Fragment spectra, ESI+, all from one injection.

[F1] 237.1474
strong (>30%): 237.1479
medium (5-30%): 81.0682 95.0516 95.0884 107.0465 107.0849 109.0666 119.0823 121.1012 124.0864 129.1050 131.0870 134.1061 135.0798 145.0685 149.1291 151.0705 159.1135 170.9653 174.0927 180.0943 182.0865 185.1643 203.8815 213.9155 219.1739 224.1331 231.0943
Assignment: Ion formula probably C14H21O3+. The call may need more than this one scan. Much of the strong signal is not assigned to this ion. It comes off at 2.8 min.

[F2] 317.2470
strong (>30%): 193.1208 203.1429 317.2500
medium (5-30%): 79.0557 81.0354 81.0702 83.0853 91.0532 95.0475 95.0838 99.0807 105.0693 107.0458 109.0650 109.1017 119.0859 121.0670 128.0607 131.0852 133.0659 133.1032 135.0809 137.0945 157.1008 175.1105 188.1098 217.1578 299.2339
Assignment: Low-mass fragments fit 157.1008 C12H13+, 135.0809 C9H11O+, 131.0852 C10H11+, 119.0859 C9H11+, 109.1017 C8H13+, 109.0650 C7H9O+, 105.0693 C8H9+, 99.0807 C6H11O+, 91.0532 C7H7+, 83.0853 C6H11+, 81.0702 C6H9+. Commonly read as 91.0532 (benzyl or tropylium), though other structures fit. No formula scored well. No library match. It comes off at 2.8 min.

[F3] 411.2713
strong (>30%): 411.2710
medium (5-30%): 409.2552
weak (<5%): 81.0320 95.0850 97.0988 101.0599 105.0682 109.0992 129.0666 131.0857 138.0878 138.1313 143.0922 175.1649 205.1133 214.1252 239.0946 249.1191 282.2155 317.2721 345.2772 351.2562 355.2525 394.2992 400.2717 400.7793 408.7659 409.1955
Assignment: Low-mass fragments fit 143.0922 C5H11N4O+, 131.0857 C10H11+, 101.0599 C5H9O2+, 95.0850 C7H11+. No formula scored well. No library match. It comes off at 2.8 min.

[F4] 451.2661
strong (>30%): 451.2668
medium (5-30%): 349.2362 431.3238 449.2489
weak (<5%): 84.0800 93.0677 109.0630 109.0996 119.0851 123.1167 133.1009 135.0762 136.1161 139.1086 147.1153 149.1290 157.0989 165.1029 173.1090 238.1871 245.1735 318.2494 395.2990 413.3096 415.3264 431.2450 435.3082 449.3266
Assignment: Low-mass fragments fit 133.1009 C10H13+, 123.1167 C9H15+, 119.0851 C9H11+, 84.0800 C5H10N+. Commonly read as 84.0800 (lysine or pipecolate immonium), though other structures fit. No formula scored well. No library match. It comes off at 2.9 min.

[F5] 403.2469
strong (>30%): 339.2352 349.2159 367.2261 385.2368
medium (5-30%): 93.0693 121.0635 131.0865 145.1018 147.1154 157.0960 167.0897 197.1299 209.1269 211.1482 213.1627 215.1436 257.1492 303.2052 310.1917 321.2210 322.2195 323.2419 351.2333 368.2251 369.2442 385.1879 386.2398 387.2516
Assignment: Ion formula C24H35O5+; adduct and structure open. This scan alone may not settle the call. It comes off at 2.9 min.

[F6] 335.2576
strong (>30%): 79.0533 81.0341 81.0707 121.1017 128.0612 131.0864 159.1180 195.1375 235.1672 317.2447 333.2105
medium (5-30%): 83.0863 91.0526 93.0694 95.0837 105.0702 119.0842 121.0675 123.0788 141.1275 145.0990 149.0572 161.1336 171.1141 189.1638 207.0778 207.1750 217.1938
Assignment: Ion formula C21H35O3+; adduct and structure open. It comes off at 3.0 min.

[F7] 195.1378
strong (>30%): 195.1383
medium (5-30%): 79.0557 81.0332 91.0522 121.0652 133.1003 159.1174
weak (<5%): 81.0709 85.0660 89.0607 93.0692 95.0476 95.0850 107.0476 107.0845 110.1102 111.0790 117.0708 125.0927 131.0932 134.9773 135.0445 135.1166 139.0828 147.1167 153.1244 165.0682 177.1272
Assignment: Ion C12H19O2+, likely [M+H-H2O]+ of C12H20O3; structure open. This scan alone may not settle the call. (p = 0.81). It comes off at 3.0 min.
Annotated peaks: 195.1383 C12H19O2+ (precursor); 177.1272 C12H17O+ (H2O lost); 159.1174 C12H15+ (2 H2O lost); 147.1167 C11H15+ (CH4O2 lost); 135.1166 C10H15+ (C2H4O2 lost); 133.1003 C10H13+ (C2H6O2 lost); 121.0652 C8H9O+ (C4H10O lost); 107.0845 C8H11+ (C4H8O2 lost); 95.0850 C7H11+ (C5H8O2 lost); 93.0692 C7H9+ (C5H10O2 lost); 81.0332 C5H5O+ (C7H14O lost)

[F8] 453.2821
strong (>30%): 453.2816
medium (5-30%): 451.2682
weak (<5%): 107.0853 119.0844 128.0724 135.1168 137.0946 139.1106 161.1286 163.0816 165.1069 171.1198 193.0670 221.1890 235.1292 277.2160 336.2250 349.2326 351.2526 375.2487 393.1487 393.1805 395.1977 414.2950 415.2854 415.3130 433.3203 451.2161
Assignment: Low-mass fragments fit 135.1168 C10H15+, 119.0844 C9H11+, 107.0853 C8H11+. No formula scored well. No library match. It comes off at 3.0 min.

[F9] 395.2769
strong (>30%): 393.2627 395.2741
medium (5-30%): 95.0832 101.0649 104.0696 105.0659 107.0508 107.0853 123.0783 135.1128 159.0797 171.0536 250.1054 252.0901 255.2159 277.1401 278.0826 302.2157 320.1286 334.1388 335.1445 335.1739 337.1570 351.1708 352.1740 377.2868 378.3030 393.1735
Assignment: Low-mass fragments fit 135.1128 C5H15N2O2+, 107.0853 C8H11+, 105.0659 C3H9N2O2+, 104.0696 C4H10NO2+. No formula scored well. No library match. It comes off at 3.2 min.

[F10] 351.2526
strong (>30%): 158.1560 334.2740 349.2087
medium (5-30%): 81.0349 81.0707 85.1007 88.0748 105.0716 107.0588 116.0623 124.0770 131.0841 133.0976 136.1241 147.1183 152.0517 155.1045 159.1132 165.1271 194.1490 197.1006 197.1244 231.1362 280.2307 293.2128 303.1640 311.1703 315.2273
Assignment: Ion formula probably C21H35O4+. Much of the strong signal is not assigned to this ion. It comes off at 3.2 min.

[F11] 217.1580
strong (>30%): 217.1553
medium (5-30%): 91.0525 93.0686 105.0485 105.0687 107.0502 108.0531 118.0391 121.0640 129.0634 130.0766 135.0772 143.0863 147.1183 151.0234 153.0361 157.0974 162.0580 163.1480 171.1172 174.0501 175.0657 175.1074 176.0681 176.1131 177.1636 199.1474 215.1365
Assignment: Mass differences fit H2O to 199.1474. Low-mass fragments fit 171.1172 C13H15+, 163.1480 C12H19+. No formula scored well. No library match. It comes off at 3.3 min.

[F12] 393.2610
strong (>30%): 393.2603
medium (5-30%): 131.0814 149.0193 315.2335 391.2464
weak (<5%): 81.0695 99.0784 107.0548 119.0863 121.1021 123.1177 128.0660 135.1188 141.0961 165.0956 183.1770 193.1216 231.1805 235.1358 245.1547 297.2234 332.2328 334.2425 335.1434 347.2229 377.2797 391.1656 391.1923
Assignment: Ion formula probably C21H38NaO5+. The call may need more than this one scan. It comes off at 3.3 min.

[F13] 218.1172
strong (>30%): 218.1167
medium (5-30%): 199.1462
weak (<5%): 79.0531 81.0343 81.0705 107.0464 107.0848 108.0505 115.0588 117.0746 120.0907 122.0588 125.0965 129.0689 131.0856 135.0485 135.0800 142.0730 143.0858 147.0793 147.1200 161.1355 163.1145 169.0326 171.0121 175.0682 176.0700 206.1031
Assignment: Ion formula probably C13H16NO2+. It comes off at 3.3 min.

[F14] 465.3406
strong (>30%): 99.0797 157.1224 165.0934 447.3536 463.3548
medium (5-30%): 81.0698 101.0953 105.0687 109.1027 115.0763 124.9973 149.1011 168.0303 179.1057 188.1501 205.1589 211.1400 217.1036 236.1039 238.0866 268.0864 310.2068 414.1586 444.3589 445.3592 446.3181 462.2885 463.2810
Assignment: Low-mass fragments fit 157.1224 C9H17O2+, 81.0698 C6H9+. No formula scored well. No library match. It comes off at 3.3 min.

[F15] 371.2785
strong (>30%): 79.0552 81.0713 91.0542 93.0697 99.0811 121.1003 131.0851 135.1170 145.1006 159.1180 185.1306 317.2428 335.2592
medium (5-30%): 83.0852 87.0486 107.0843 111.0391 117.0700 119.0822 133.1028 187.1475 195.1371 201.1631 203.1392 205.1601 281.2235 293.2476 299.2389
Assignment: Ion formula C21H39O5+; adduct and structure open. It comes off at 3.5 min.

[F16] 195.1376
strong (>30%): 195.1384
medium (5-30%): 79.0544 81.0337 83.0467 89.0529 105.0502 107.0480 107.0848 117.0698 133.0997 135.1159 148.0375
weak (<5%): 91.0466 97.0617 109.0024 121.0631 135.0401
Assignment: Ion C12H19O2+, likely [M+H]+ of C12H18O2; structure open. (p = 0.86). It comes off at 3.5 min.
Annotated peaks: 195.1384 C12H19O2+ (precursor); 135.1159 C10H15+ (C2H4O2 lost); 117.0698 C9H9+ (C3H10O2 lost); 107.0848 C8H11+ (C4H8O2 lost); 107.0480 C7H7O+ (C5H12O lost); 81.0337 C5H5O+ (C7H14O lost); 79.0544 C6H7+ (C6H12O2 lost)
Possible structures for C12H18O2 [M+H]+ (probability): C=C(C)C1CC=C(C)C(OC(C)=O)C1: 19%; (2-methyl-5-prop-1-en-2-ylcyclohexen-1-yl) acetate, C=C(C)C1CCC(C)=C(OC(C)=O)C1: 8%; (4-prop-1-en-2-ylcyclohexen-1-yl)methyl acetate, C=C(C)C1CC=C(COC(C)=O)CC1: 6%; none of these: 67%

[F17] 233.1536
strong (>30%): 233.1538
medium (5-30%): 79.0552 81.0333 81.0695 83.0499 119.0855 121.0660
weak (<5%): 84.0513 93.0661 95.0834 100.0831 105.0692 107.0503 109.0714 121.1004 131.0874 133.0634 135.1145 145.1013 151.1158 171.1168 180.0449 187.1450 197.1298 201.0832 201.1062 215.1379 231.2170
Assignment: Ion formula C15H21O2+; adduct and structure open. This scan alone may not settle the call. It comes off at 3.6 min.

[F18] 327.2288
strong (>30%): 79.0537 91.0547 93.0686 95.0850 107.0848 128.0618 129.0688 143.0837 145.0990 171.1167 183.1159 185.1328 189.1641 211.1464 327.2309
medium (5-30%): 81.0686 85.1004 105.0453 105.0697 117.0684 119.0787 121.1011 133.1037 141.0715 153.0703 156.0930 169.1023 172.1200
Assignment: Ion formula probably C20H32NaO2+. (p = 0.86). It comes off at 3.6 min.
Annotated peaks: 327.2309 C20H32NaO2+ (precursor); 189.1641 C14H21+ (C6H11NaO2 lost); 185.1328 C14H17+ (C6H15NaO2 lost); 171.1167 C13H15+ (C7H17NaO2 lost); 156.0930 C12H12+•; 129.0688 C10H9+ (C10H23NaO2 lost); 128.0618 C10H8+•; 121.1011 C9H13+; 107.0848 C8H11+; 105.0697 C8H9+; 95.0850 C7H11+; 91.0547 C7H7+; 85.1004 C6H13+; 79.0537 C6H7+

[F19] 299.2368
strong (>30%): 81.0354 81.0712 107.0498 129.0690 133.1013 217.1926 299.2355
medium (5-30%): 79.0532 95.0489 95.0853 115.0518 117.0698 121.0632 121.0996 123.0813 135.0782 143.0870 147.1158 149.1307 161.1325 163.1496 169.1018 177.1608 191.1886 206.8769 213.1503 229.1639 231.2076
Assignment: Ion formula probably C21H31O+. This scan alone may not settle the call. It comes off at 3.6 min.

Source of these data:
Source: Homo sapiens
Instrument: maXis
Study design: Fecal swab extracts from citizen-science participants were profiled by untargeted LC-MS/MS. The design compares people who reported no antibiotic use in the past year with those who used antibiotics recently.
Extract: 90% ethanol
Method: RP C18 LC-MS/MS positive, maXis qTOF
Material: feces (swab extract)
Data set: AMG 500 antibiotics 09222016
Keywords: Fecal, American Gut, antibiotic
Repository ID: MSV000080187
